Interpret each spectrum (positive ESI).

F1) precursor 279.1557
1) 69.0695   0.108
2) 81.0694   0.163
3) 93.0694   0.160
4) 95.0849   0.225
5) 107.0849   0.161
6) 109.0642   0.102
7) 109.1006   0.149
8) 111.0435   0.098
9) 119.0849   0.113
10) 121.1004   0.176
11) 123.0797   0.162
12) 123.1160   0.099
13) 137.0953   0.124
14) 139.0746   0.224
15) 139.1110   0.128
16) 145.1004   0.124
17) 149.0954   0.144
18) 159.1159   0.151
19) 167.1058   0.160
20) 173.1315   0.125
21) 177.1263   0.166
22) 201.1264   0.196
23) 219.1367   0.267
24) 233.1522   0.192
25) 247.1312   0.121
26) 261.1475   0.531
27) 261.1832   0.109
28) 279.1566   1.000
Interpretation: Tentative composition C14H24NaO4+. Another ion of the same compound would help confirm this. RT 7.9 min.
Assigned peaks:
  279.1566: precursor
  219.1367: C14H19O2+ loss of H5NaO2
  201.1264: C14H17O+ loss of H7NaO3
  177.1263: C12H17O+
  173.1315: C13H17+
  167.1058: C10H15O2+
  159.1159: C12H15+
  149.0954: C10H13O+
  145.1004: C11H13+
  139.1110: C9H15O+
  139.0746: C8H11O2+
  137.0953: C9H13O+
  123.1160: C9H15+
  123.0797: C8H11O+
  119.0849: C9H11+
  111.0435: C6H7O2+
  109.1006: C8H13+
  109.0642: C7H9O+
  107.0849: C8H11+
  95.0849: C7H11+
  93.0694: C7H9+
  81.0694: C6H9+
  69.0695: C5H9+

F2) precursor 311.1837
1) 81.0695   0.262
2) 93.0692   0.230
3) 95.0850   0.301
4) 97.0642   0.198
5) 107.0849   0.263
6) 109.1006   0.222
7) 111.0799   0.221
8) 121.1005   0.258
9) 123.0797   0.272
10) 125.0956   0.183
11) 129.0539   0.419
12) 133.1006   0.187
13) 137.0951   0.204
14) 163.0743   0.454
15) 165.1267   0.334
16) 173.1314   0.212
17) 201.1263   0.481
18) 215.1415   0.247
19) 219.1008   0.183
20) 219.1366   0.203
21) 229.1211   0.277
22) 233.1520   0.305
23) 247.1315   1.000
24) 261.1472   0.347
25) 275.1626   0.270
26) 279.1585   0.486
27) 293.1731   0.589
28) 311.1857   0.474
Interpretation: Ion C17H27O5+, likely [M+H]+ of C17H26O5; structure open. RT 7.8 min.
Assigned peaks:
  311.1857: precursor
  293.1731: C17H25O4+ loss of H2O
  279.1585: C16H23O4+ loss of CH4O
  275.1626: C17H23O3+ loss of 2 H2O
  261.1472: C16H21O3+ loss of CH6O2
  247.1315: C15H19O3+ loss of C2H8O2
  233.1520: C15H21O2+ loss of C2H6O3
  229.1211: C15H17O2+ loss of C2H10O3
  219.1366: C14H19O2+ loss of C3H8O3
  215.1415: C15H19O+ loss of C2H8O4
  201.1263: C14H17O+
  173.1314: C13H17+
  165.1267: C11H17O+
  163.0743: C10H11O2+
  137.0951: C9H13O+
  133.1006: C10H13+
  129.0539: C6H9O3+
  125.0956: C8H13O+
  123.0797: C8H11O+
  111.0799: C7H11O+
  109.1006: C8H13+
  107.0849: C8H11+
  97.0642: C6H9O+
  95.0850: C7H11+
  93.0692: C7H9+
  81.0695: C6H9+

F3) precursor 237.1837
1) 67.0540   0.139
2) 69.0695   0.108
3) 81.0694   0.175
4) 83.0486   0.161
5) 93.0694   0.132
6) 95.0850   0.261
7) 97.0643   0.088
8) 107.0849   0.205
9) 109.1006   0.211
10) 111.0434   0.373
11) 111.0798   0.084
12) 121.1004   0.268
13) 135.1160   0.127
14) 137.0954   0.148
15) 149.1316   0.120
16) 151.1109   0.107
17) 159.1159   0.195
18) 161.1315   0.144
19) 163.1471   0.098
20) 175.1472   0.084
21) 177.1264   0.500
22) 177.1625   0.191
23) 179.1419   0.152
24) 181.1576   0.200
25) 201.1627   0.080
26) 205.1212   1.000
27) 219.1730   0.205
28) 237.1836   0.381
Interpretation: Ion formula C15H25O2+; adduct and structure open. RT 8.4 min.
Assigned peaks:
  237.1836: precursor
  219.1730: C15H23O+ loss of H2O
  201.1627: C15H21+ loss of 2 H2O
  181.1576: C12H21O+ loss of C3H4O
  179.1419: C12H19O+ loss of C3H6O
  177.1625: C13H21+ loss of C2H4O2
  177.1264: C12H17O+ loss of C3H8O
  175.1472: C13H19+ loss of C2H6O2
  163.1471: C12H19+ loss of C3H6O2
  161.1315: C12H17+ loss of C3H8O2
  159.1159: C12H15+ loss of C3H10O2
  151.1109: C10H15O+ loss of C5H10O
  149.1316: C11H17+ loss of C4H8O2
  137.0954: C9H13O+
  135.1160: C10H15+
  111.0798: C7H11O+
  111.0434: C6H7O2+
  109.1006: C8H13+
  107.0849: C8H11+
  97.0643: C6H9O+
  95.0850: C7H11+
  93.0694: C7H9+
  83.0486: C5H7O+
  81.0694: C6H9+
  69.0695: C5H9+
  67.0540: C5H7+

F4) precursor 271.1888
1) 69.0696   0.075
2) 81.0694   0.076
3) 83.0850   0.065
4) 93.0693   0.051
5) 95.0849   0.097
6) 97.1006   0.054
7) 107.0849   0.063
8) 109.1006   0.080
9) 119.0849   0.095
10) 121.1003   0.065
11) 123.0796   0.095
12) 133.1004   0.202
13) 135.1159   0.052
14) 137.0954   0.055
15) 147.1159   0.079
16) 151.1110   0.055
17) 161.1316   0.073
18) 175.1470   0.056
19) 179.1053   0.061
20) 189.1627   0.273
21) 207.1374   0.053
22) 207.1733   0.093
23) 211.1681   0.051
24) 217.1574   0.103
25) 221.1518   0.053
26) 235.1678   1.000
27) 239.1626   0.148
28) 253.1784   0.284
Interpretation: Tentatively the lipid FA 15:2;O2 (C15H26O4, [M+H]+). RT 8.3 min.
Assigned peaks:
  253.1784: C15H25O3+ loss of H2O
  239.1626: C14H23O3+ loss of CH4O
  235.1678: C15H23O2+ loss of 2 H2O
  221.1518: C14H21O2+ loss of CH6O2
  217.1574: C15H21O+ loss of 3 H2O
  211.1681: C13H23O2+ loss of C2H4O2
  207.1733: C14H23O+ loss of CH2O2 + H2O
  207.1374: C13H19O2+ loss of C2H8O2
  189.1627: C14H21+ loss of CH6O4
  175.1470: C13H19+ loss of C2H8O4
  161.1316: C12H17+
  151.1110: C10H15O+
  147.1159: C11H15+
  137.0954: C9H13O+
  135.1159: C10H15+
  133.1004: C10H13+
  123.0796: C8H11O+
  119.0849: C9H11+
  109.1006: C8H13+
  107.0849: C8H11+
  97.1006: C7H13+
  95.0849: C7H11+
  93.0693: C7H9+
  83.0850: C6H11+
  81.0694: C6H9+
  69.0696: C5H9+

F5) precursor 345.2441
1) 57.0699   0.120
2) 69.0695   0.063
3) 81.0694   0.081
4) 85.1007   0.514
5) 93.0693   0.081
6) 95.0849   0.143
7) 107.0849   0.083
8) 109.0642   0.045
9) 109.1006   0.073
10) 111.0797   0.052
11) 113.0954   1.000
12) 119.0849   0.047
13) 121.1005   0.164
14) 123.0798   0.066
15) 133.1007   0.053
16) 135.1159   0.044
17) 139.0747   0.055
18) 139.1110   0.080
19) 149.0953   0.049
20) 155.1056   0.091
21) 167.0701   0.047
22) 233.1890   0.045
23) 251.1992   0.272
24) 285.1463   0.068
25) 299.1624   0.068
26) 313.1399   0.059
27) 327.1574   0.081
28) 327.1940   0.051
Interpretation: Small ions: 155.1056 C9H15O2+, 139.1110 C9H15O+, 139.0747 C8H11O2+, 133.1007 C10H13+, 123.0798 C8H11O+, 113.0954 C7H13O+, 111.0797 C7H11O+, 109.1006 C8H13+, 107.0849 C8H11+, 95.0849 C7H11+, 93.0693 C7H9+, 85.1007 C6H13+, 81.0694 C6H9+, 69.0695 C5H9+, 57.0699 C4H9+. Ranked ion formulas (unconfirmed): C19H37O3S+ 0.44. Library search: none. RT 8.1 min.

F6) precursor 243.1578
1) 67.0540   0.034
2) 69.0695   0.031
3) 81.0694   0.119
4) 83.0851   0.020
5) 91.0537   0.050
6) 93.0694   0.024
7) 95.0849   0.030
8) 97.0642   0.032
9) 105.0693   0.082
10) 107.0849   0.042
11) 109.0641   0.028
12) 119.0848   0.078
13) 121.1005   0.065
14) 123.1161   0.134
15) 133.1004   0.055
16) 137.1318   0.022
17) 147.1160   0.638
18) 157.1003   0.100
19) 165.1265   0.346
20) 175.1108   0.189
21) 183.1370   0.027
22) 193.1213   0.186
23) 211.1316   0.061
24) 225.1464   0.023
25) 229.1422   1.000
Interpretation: Tentatively the lipid FA 12:2;O2 methyl ester (C13H22O4, [M+H]+). RT 8.1 min.
Assigned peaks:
  229.1422: C12H21O4+ loss of CH2
  211.1316: C12H19O3+ loss of CH4O
  193.1213: C12H17O2+ loss of CH6O2
  175.1108: C12H15O+ loss of CH8O3
  165.1265: C11H17O+ loss of C2H6O3
  157.1003: C12H13+ loss of CH10O4
  147.1160: C11H15+ loss of C2H8O4
  133.1004: C10H13+
  123.1161: C9H15+
  119.0848: C9H11+
  107.0849: C8H11+
  105.0693: C8H9+
  91.0537: C7H7+
  81.0694: C6H9+

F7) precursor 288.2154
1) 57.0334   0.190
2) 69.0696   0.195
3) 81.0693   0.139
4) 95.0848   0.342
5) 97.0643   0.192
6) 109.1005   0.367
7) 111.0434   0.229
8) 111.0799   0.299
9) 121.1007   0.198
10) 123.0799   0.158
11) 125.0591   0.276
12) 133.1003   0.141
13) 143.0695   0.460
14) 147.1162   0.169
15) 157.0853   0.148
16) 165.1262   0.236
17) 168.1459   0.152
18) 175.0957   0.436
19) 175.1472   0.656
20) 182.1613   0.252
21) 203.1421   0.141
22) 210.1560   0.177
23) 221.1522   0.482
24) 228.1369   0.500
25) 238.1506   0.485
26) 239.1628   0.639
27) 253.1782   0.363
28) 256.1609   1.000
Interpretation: Ion C15H30NO4+, likely [M+NH4]+ of C15H26O4; structure open. RT 8.0 min.
Assigned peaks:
  253.1782: C15H25O3+ loss of H2O + NH3
  239.1628: C14H23O3+ loss of CH7NO
  221.1522: C14H21O2+ loss of CH9NO2
  203.1421: C14H19O+ loss of CH11NO3
  175.1472: C13H19+
  175.0957: C8H15O4+
  157.0853: C8H13O3+
  147.1162: C11H15+
  143.0695: C7H11O3+
  133.1003: C10H13+
  125.0591: C7H9O2+
  123.0799: C8H11O+
  111.0799: C7H11O+
  111.0434: C6H7O2+
  109.1005: C8H13+
  97.0643: C6H9O+
  95.0848: C7H11+
  81.0693: C6H9+
  69.0696: C5H9+
  57.0334: C3H5O+

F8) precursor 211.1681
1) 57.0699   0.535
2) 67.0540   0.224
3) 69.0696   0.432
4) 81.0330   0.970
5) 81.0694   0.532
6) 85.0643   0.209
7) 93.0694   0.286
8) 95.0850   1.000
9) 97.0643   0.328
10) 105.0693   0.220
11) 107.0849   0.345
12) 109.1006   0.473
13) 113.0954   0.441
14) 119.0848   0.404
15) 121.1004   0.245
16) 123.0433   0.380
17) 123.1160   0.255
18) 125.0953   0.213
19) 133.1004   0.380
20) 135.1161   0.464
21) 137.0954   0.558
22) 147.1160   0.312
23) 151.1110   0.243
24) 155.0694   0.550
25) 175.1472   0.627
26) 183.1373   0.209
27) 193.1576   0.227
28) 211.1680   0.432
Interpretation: Ion formula C13H23O2+; adduct and structure open. A better scan would help confirm this. RT 8.3 min.
Assigned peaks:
  211.1680: precursor
  193.1576: C13H21O+ loss of H2O
  183.1373: C11H19O2+ loss of C2H4
  175.1472: C13H19+ loss of 2 H2O
  151.1110: C10H15O+ loss of C3H8O
  147.1160: C11H15+ loss of C2H8O2
  137.0954: C9H13O+ loss of C4H10O
  135.1161: C10H15+ loss of C3H8O2
  133.1004: C10H13+ loss of C3H10O2
  125.0953: C8H13O+ loss of C5H10O
  123.1160: C9H15+ loss of C4H8O2
  113.0954: C7H13O+ loss of C6H10O
  109.1006: C8H13+
  107.0849: C8H11+
  105.0693: C8H9+
  97.0643: C6H9O+
  95.0850: C7H11+
  93.0694: C7H9+
  85.0643: C5H9O+
  81.0694: C6H9+
  81.0330: C5H5O+
  69.0696: C5H9+
  67.0540: C5H7+
  57.0699: C4H9+

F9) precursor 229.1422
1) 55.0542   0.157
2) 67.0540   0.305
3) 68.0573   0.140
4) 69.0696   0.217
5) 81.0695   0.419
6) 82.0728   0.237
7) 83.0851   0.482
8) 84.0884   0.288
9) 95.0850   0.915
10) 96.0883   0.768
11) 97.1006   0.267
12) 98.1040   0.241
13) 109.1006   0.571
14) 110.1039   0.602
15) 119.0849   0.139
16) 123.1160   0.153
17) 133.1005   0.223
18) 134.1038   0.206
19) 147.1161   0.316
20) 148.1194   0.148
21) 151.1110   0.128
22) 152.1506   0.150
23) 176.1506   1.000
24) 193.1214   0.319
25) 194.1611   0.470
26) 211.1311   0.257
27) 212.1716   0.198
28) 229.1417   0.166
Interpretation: Tentative composition C12H21O4+. RT 7.8 min.
Assigned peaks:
  229.1417: precursor
  211.1311: C12H19O3+ loss of H2O
  193.1214: C12H17O2+ loss of 2 H2O
  151.1110: C10H15O+ loss of C2H6O3
  147.1161: C11H15+ loss of CH6O4
  133.1005: C10H13+ loss of C2H8O4
  123.1160: C9H15+
  119.0849: C9H11+
  109.1006: C8H13+
  97.1006: C7H13+
  95.0850: C7H11+
  83.0851: C6H11+
  81.0695: C6H9+
  69.0696: C5H9+
  67.0540: C5H7+
  55.0542: C4H7+

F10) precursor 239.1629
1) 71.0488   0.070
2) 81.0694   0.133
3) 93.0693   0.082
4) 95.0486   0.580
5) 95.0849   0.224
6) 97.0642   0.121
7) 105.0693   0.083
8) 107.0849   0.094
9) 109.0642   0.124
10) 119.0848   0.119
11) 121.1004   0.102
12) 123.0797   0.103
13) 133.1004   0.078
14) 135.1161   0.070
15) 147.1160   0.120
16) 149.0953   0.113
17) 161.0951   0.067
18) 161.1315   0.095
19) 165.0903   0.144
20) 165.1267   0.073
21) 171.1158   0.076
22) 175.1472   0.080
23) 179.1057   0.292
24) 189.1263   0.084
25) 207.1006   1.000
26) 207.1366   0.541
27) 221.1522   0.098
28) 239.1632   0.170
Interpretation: Ion C14H23O3+, likely [M+H]+ of C14H22O3; structure open. RT 7.8 min.
Assigned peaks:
  239.1632: precursor
  221.1522: C14H21O2+ loss of H2O
  207.1366: C13H19O2+ loss of CH4O
  189.1263: C13H17O+ loss of CH6O2
  179.1057: C11H15O2+ loss of C3H8O
  175.1472: C13H19+ loss of CH2O2 + H2O
  171.1158: C13H15+ loss of CH8O3
  165.1267: C11H17O+ loss of C3H6O2
  165.0903: C10H13O2+ loss of C4H10O
  161.1315: C12H17+ loss of C2H6O3
  161.0951: C11H13O+ loss of C3H10O2
  149.0953: C10H13O+ loss of C4H10O2
  147.1160: C11H15+ loss of C3H8O3
  135.1161: C10H15+
  133.1004: C10H13+
  123.0797: C8H11O+
  119.0848: C9H11+
  109.0642: C7H9O+
  107.0849: C8H11+
  105.0693: C8H9+
  97.0642: C6H9O+
  95.0849: C7H11+
  95.0486: C6H7O+
  93.0693: C7H9+
  81.0694: C6H9+
  71.0488: C4H7O+

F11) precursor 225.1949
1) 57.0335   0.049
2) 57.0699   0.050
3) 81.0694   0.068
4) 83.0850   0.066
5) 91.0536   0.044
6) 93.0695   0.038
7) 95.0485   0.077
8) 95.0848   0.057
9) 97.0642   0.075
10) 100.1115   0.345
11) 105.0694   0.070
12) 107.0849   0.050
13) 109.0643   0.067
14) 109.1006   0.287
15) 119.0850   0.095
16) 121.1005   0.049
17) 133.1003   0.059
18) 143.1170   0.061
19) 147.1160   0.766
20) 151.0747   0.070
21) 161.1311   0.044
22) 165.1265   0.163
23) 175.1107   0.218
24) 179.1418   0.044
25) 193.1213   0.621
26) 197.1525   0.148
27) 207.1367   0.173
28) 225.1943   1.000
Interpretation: [M+H]+ of C13H24N2O; a weak lead is Dicyclohexylurea, O=C(NC1CCCCC1)NC1CCCCC1 or something close to it. A better scan would help confirm this. RT 7.8 min.
Assigned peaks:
  225.1943: precursor
  179.1418: C12H19O+ loss of CH6N2
  165.1265: C11H17O+ loss of C2H8N2
  161.1311: C12H17+ loss of CH8N2O
  147.1160: C11H15+ loss of C2H10N2O
  143.1170: C7H15N2O+ loss of C6H10
  133.1003: C10H13+ loss of C3H12N2O
  119.0850: C9H11+
  109.1006: C8H13+
  109.0643: C7H9O+
  107.0849: C8H11+
  105.0694: C8H9+
  100.1115: C6H14N+
  97.0642: C6H9O+
  95.0848: C7H11+
  95.0485: C6H7O+
  93.0695: C7H9+
  91.0536: C7H7+
  83.0850: C6H11+
  81.0694: C6H9+
  57.0699: C4H9+
  57.0335: C3H5O+
Candidates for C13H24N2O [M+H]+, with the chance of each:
  Dicyclohexylurea, O=C(NC1CCCCC1)NC1CCCCC1 0.45
  not listed 0.55

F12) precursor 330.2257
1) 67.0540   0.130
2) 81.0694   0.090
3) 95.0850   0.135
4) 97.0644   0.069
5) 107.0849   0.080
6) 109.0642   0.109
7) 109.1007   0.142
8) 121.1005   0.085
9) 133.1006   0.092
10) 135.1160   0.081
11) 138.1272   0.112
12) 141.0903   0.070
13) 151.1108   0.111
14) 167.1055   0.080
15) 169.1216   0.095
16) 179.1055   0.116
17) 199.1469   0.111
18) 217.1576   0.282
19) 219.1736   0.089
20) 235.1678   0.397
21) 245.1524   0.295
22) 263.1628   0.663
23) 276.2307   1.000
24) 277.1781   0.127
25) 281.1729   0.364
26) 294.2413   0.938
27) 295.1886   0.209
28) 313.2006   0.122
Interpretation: Ion C17H32NO5+, likely [M+NH4]+ of C17H28O5; structure open. RT 7.9 min.
Assigned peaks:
  295.1886: C17H27O4+ loss of H2O + NH3
  281.1729: C16H25O4+ loss of CH7NO
  277.1781: C17H25O3+ loss of 2 H2O + NH3
  263.1628: C16H23O3+ loss of CH9NO2
  245.1524: C16H21O2+ loss of CH11NO3
  235.1678: C15H23O2+ loss of C2H9NO3
  219.1736: C15H23O+
  217.1576: C15H21O+
  199.1469: C15H19+
  179.1055: C11H15O2+
  169.1216: C10H17O2+
  167.1055: C10H15O2+
  151.1108: C10H15O+
  141.0903: C8H13O2+
  135.1160: C10H15+
  133.1006: C10H13+
  109.1007: C8H13+
  109.0642: C7H9O+
  107.0849: C8H11+
  97.0644: C6H9O+
  95.0850: C7H11+
  81.0694: C6H9+
  67.0540: C5H7+

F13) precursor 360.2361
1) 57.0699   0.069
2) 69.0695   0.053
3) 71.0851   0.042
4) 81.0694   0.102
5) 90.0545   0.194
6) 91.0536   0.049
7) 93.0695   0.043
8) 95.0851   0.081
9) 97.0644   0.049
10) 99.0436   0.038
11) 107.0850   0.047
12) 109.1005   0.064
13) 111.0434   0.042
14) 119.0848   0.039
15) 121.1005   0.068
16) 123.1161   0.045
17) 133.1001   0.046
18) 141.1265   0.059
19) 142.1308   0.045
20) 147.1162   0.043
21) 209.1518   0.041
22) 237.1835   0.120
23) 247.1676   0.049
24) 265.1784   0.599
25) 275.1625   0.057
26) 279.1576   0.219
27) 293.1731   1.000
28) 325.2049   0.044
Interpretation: Ion C18H34NO6+, likely [M+NH4]+ of C18H30O6; structure open. RT 8.3 min.
Assigned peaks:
  293.1731: C17H25O4+ loss of CH9NO2
  279.1576: C16H23O4+ loss of C2H11NO2
  275.1625: C17H23O3+ loss of CH11NO3
  265.1784: C16H25O3+ loss of C2H9NO3
  247.1676: C16H23O2+
  237.1835: C15H25O2+
  209.1518: C13H21O2+
  147.1162: C11H15+
  141.1265: C9H17O+
  133.1001: C10H13+
  123.1161: C9H15+
  111.0434: C6H7O2+
  109.1005: C8H13+
  107.0850: C8H11+
  97.0644: C6H9O+
  95.0851: C7H11+
  93.0695: C7H9+
  91.0536: C7H7+
  81.0694: C6H9+
  71.0851: C5H11+
  69.0695: C5H9+
  57.0699: C4H9+

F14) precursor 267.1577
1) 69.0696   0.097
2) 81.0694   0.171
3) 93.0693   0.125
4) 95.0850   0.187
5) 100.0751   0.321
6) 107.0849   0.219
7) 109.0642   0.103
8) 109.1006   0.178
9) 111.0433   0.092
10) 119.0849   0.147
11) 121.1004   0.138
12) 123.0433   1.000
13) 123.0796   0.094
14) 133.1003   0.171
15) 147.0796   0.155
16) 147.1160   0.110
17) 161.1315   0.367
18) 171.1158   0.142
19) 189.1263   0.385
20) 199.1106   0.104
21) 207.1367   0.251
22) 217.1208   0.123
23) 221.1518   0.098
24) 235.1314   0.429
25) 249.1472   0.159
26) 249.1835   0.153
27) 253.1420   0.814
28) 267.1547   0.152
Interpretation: Ion C15H23O4+, likely [M+H]+ of C15H22O4; structure open. RT 7.9 min.
Assigned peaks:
  267.1547: precursor
  253.1420: C14H21O4+ loss of CH2
  249.1472: C15H21O3+ loss of H2O
  235.1314: C14H19O3+ loss of CH4O
  221.1518: C14H21O2+ loss of CH2O2
  217.1208: C14H17O2+ loss of CH6O2
  207.1367: C13H19O2+ loss of C2H4O2
  199.1106: C14H15O+ loss of CH8O3
  189.1263: C13H17O+ loss of C2H6O3
  171.1158: C13H15+ loss of C2H8O4
  161.1315: C12H17+
  147.1160: C11H15+
  147.0796: C10H11O+
  133.1003: C10H13+
  123.0796: C8H11O+
  123.0433: C7H7O2+
  119.0849: C9H11+
  111.0433: C6H7O2+
  109.1006: C8H13+
  109.0642: C7H9O+
  107.0849: C8H11+
  95.0850: C7H11+
  93.0693: C7H9+
  81.0694: C6H9+
  69.0696: C5H9+

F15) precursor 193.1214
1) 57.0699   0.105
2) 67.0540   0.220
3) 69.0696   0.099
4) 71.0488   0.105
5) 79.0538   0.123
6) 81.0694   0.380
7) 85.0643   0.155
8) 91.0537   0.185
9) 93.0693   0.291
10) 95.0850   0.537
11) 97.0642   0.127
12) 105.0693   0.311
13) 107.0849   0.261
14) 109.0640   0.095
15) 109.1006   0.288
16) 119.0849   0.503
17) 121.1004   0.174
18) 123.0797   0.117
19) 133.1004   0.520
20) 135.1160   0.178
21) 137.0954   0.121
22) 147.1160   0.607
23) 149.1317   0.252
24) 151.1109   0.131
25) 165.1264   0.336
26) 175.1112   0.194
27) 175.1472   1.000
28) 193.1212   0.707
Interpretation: Ion formula C12H17O2+; adduct and structure open. RT 7.7 min.
Assigned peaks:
  193.1212: precursor
  175.1112: C12H15O+ loss of H2O
  165.1264: C11H17O+ loss of CO
  151.1109: C10H15O+ loss of C2H2O
  149.1317: C11H17+ loss of CO2
  147.1160: C11H15+ loss of CH2O2
  137.0954: C9H13O+ loss of C3H4O
  135.1160: C10H15+ loss of C2H2O2
  133.1004: C10H13+ loss of C2H4O2
  123.0797: C8H11O+ loss of C4H6O
  119.0849: C9H11+ loss of C3H6O2
  109.1006: C8H13+ loss of C4H4O2
  109.0640: C7H9O+ loss of C5H8O
  107.0849: C8H11+ loss of C4H6O2
  105.0693: C8H9+ loss of C4H8O2
  97.0642: C6H9O+ loss of C6H8O
  95.0850: C7H11+ loss of C5H6O2
  93.0693: C7H9+
  91.0537: C7H7+
  85.0643: C5H9O+
  81.0694: C6H9+
  79.0538: C6H7+
  71.0488: C4H7O+
  69.0696: C5H9+
  67.0540: C5H7+
  57.0699: C4H9+

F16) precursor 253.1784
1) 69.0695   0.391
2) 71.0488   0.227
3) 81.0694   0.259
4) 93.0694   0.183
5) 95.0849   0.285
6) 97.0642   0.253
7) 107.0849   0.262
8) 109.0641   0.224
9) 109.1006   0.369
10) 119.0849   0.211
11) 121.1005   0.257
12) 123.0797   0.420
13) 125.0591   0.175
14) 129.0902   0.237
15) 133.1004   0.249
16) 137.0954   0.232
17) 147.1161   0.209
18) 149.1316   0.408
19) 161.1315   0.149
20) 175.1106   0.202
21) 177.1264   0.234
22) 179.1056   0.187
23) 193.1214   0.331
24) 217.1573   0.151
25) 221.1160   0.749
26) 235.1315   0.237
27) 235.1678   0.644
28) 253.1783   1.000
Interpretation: Ion formula C15H25O3+; adduct and structure open. Possibly formed in the source. RT 7.8 min.
Assigned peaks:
  253.1783: precursor
  235.1678: C15H23O2+ loss of H2O
  217.1573: C15H21O+ loss of 2 H2O
  193.1214: C12H17O2+ loss of C3H8O
  179.1056: C11H15O2+ loss of C4H10O
  177.1264: C12H17O+ loss of C3H8O2
  175.1106: C12H15O+ loss of C3H10O2
  161.1315: C12H17+ loss of C3H8O3
  149.1316: C11H17+
  147.1161: C11H15+
  137.0954: C9H13O+
  133.1004: C10H13+
  129.0902: C7H13O2+
  125.0591: C7H9O2+
  123.0797: C8H11O+
  119.0849: C9H11+
  109.1006: C8H13+
  109.0641: C7H9O+
  107.0849: C8H11+
  97.0642: C6H9O+
  95.0849: C7H11+
  93.0694: C7H9+
  81.0694: C6H9+
  71.0488: C4H7O+
  69.0695: C5H9+

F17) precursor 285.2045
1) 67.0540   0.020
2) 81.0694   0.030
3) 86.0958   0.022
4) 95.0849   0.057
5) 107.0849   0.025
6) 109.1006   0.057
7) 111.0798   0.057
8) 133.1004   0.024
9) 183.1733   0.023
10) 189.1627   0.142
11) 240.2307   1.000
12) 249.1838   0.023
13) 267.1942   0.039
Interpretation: Ion C16H29O4+, likely [M+H]+ of C16H28O4; structure open. Some main peaks are unassigned, so the spectrum may be mixed. RT 8.5 min.

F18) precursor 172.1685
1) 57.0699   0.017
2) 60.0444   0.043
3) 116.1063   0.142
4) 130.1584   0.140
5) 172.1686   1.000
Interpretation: [M+H]+ of C10H21NO, probably N,N-Dibutylacetamide, CCCCN(CCCC)C(C)=O. RT 7.9 min.
Assigned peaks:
  172.1686: precursor
  130.1584: C8H20N+ loss of C2H2O
  116.1063: C6H14NO+ loss of C4H8
  60.0444: C2H6NO+
  57.0699: C4H9+
Candidates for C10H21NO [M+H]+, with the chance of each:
  N,N-Dibutylacetamide, CCCCN(CCCC)C(C)=O 0.71
  not listed 0.29

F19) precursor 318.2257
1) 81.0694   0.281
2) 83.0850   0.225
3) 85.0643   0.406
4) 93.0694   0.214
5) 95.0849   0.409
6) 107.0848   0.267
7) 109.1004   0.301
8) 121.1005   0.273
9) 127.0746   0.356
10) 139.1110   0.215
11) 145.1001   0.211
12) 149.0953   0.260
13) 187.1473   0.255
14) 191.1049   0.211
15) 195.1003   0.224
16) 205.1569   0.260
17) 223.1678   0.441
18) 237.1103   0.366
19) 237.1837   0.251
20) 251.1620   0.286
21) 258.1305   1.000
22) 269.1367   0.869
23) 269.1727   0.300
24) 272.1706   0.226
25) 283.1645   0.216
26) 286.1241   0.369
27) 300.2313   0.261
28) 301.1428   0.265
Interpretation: Ion C16H32NO5+, likely [M+NH4]+ of C16H28O5; structure open. A better scan would help confirm this. RT 8.3 min.
Assigned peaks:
  269.1727: C15H25O4+ loss of CH7NO
  251.1620: C15H23O3+ loss of CH9NO2
  237.1837: C15H25O2+ loss of CH7NO3
  223.1678: C14H23O2+ loss of C2H9NO3
  205.1569: C14H21O+
  187.1473: C14H19+
  149.0953: C10H13O+
  145.1001: C11H13+
  139.1110: C9H15O+
  127.0746: C7H11O2+
  109.1004: C8H13+
  107.0848: C8H11+
  95.0849: C7H11+
  93.0694: C7H9+
  85.0643: C5H9O+
  83.0850: C6H11+
  81.0694: C6H9+

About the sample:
Listed for the study as a whole: environmental samples, Synechococcus
Acquired on: Q Exactive Plus
Preparation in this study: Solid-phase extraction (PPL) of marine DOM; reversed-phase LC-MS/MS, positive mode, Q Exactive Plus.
Material: marine dissolved organic matter mixed with algal extract
Method: positive mode MS2, Q Exactive Plus
Project: DOM Inter-Laboratory-LCMS-2021-Lab030
